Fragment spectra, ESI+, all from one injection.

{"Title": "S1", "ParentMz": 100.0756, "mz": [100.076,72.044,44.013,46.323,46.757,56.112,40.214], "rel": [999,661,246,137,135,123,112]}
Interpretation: Precursor loses C2H4 to 72.044, C4H8 to 44.013. Ion formula probably C5H10NO+. Possibly formed in the source. (p = 0.83).

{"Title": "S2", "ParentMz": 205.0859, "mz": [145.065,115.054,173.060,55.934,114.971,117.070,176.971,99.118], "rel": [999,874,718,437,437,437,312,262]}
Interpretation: Precursor loses CH4O to 173.060, C2H4O2 to 145.065. Ion C12H13O3+, likely [M+H]+ of C12H12O3; structure open. (p = 0.72).

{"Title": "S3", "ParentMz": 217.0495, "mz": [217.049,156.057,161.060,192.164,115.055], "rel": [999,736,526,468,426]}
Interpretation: Assigned ions: 161.060 C10H9O2+, 115.055 C9H7+. Ion C12H9O4+, likely [M+H]+ of C12H8O4; structure open. (p = 0.86).
Chance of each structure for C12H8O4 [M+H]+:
  26% 3-(5-formylfuran-2-yl)benzoic acid, O=Cc1ccc(-c2cccc(C(=O)O)c2)o1
  13% 3-hydroxy-9-methylfuro[3,2-g]chromen-7-one, Cc1c2oc(=O)ccc2cc2c(O)coc12
  8% 3-hydroxy-4-methylfuro[2,3-h]chromen-2-one, Cc1c(O)c(=O)oc2c1ccc1occc12
  53% other

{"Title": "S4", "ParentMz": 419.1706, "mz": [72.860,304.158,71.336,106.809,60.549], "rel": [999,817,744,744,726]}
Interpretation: Ion formula probably C22H27O8+. This ion alone may not settle the call. Some main peaks are unassigned, so the spectrum may be mixed.

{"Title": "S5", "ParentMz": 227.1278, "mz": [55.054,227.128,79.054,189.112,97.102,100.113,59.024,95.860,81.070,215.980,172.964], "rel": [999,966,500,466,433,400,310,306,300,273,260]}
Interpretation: Precursor loses C6H10O4 to 81.070. Ion C12H19O4+, likely [M+H]+ of C12H18O4; structure open. (p = 0.87).
Chance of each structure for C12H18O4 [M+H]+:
  28% 1,3-Butyleneglycol dimethacrylate, C=C(C)C(=O)OCCC(C)OC(=O)C(=C)C
  72% other

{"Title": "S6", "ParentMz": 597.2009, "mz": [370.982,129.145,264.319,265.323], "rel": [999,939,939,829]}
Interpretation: Ion formula probably C27H34NO14+. What was isolated is the M+1 isotope of that ion.

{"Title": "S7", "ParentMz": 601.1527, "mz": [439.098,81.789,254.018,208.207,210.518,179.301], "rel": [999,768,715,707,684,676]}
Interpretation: Ion formula probably C27H30NaO14+. Some main peaks are unassigned, so the spectrum may be mixed.

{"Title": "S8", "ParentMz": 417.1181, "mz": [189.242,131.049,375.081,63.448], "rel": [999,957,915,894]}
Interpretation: Ion formula probably C21H21O9+. Possibly formed in the source. Some main peaks are unassigned, so the spectrum may be mixed.

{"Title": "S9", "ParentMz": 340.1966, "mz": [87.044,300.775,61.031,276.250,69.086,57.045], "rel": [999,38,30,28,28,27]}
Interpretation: Ion formula probably C14H30NO8+. (p = 0.65).
Chance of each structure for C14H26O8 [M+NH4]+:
  25% CC(=O)OCCOCCOCCOCCOCCOC(C)=O
  75% other

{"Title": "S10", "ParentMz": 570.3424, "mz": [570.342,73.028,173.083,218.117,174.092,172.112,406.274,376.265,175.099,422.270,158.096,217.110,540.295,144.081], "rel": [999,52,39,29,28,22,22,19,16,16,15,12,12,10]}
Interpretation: Fragments with one fitting formula: 172.112 C12H14N+, 144.081 C10H10N+, 73.028 C3H5O2+. Formula: undetermined. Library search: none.

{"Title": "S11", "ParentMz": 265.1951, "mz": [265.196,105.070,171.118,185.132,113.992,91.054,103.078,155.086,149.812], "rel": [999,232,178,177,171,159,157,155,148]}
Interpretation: Fragments: 185.132 C14H17+, 105.070 C8H9+. Ion formula probably C20H25+. Possibly formed in the source. (p = 0.84).

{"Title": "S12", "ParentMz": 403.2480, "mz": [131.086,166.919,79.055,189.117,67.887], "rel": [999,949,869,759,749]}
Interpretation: Ion formula probably C24H35O5+. Some main peaks are unassigned, so the spectrum may be mixed.

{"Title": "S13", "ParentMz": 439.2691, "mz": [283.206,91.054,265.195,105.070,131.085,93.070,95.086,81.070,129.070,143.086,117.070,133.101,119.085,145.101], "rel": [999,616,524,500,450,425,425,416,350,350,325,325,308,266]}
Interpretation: Main product ions: 131.085 C10H11+, 105.070 C8H9+, 93.070 C7H9+, 91.054 C7H7+. Ion C24H39O7+, likely [M+H]+ of C24H38O7; structure open. (p = 0.92).

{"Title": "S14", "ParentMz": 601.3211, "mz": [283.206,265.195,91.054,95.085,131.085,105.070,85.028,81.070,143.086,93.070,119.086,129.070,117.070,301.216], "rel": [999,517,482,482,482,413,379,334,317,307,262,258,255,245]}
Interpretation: Ion formula probably C30H49O12+. This ion alone may not settle the call. (p = 0.89).

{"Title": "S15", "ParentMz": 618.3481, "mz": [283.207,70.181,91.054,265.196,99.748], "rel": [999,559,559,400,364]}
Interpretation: Composition C30H52NO12+; not identified further. This ion alone may not settle the call.

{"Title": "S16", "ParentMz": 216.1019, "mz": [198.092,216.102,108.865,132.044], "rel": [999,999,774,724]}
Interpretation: Precursor loses H2O to 198.092. Ion C13H14NO2+, likely [M+H]+ of C13H13NO2; structure open. (p = 0.84).

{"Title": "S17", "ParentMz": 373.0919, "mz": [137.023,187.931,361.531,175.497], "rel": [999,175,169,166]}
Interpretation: Ion formula probably C19H17O8+. A better scan would help confirm this. (p = 0.80).

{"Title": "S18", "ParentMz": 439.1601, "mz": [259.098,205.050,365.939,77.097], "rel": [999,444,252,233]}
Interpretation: Precursor loses C6H12O6 to 259.098. Ion formula probably C21H27O10+.

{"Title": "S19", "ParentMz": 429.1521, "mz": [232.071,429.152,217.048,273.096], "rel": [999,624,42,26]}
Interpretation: [M+Na]+ of C21H26O8; best candidate, uncertain: COc1cc(C(O)C(CO)Oc2c(OC)cc(C=CCO)cc2OC)ccc1O. (p = 0.59).
Chance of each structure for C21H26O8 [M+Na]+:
  59% COc1cc(C(O)C(CO)Oc2c(OC)cc(C=CCO)cc2OC)ccc1O
  4% COc1ccc(C(O)C(CO)Oc2c(OC)cc(C=CCO)cc2OC)cc1O
  37% other

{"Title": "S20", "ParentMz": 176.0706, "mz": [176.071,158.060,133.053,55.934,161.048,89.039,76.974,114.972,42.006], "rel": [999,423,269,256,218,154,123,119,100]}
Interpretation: Precursor loses H2O to 158.060. Ion C10H10NO2+, likely [M+H]+ of C10H9NO2; structure open. (p = 0.84).

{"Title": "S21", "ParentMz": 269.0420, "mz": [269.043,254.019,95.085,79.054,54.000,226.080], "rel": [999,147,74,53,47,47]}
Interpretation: [M+Na]+ of C13H10O5; a weak lead is Isopimpinellin, COc1c2ccoc2c(OC)c2oc(=O)ccc12 or something close to it. (p = 0.52).
Chance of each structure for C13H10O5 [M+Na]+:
  41% Isopimpinellin, COc1c2ccoc2c(OC)c2oc(=O)ccc12
  59% other

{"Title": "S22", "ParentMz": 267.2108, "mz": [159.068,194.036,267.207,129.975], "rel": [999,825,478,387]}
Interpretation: Composition C20H27+; not identified further. This ion alone may not settle the call. Some main peaks are unassigned, so the spectrum may be mixed.

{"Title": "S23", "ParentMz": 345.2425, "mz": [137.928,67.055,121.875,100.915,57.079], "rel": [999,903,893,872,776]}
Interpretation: Ion formula probably C22H33O3+. Some main peaks are unassigned, so the spectrum may be mixed.

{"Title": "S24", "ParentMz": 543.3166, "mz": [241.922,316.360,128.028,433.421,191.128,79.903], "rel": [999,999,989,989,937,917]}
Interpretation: Composition C28H47O10+; not identified further. This ion alone may not settle the call. Some main peaks are unassigned, so the spectrum may be mixed.

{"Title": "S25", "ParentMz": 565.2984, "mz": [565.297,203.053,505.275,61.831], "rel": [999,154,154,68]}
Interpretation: Composition C28H46NaO10+; not identified further. This ion alone may not settle the call.

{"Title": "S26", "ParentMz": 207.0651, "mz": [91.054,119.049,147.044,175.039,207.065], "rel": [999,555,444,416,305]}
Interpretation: Precursor loses CH4O to 175.039, C2H4O2 to 147.044. [M+H-H2O]+ of C11H12O5; best candidate, uncertain: Sinapic acid, COc1cc(C=CC(=O)O)cc(OC)c1O. (p = 0.64).
Chance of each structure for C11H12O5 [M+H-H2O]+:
  64% Sinapic acid, COc1cc(C=CC(=O)O)cc(OC)c1O
  36% other

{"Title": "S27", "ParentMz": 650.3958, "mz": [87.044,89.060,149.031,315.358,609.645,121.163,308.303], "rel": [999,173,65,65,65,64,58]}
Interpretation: Fragment formulas: 89.060 C4H9O2+, 87.044 C4H7O2+. Ion formula probably C28H60NO15+. (p = 0.59).
Chance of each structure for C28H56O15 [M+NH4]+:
  43% COC(=O)CCOCCOCCOCCOCCOCCOCCOCCOCCOCCOCCOCCOCCO
  57% other

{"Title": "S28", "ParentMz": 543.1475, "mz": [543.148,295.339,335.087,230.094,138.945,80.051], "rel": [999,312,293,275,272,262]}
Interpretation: Ion formula probably C25H28NaO12+.

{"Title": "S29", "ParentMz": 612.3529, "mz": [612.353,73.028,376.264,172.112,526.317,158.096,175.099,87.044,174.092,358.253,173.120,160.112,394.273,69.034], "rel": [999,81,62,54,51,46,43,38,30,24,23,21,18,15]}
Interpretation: Fragments with one fitting formula: 172.112 C12H14N+, 158.096 C11H12N+, 73.028 C3H5O2+. Ranked ion formulas (unconfirmed): C35H50NO8+ (score 0.76, explains 100%). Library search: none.
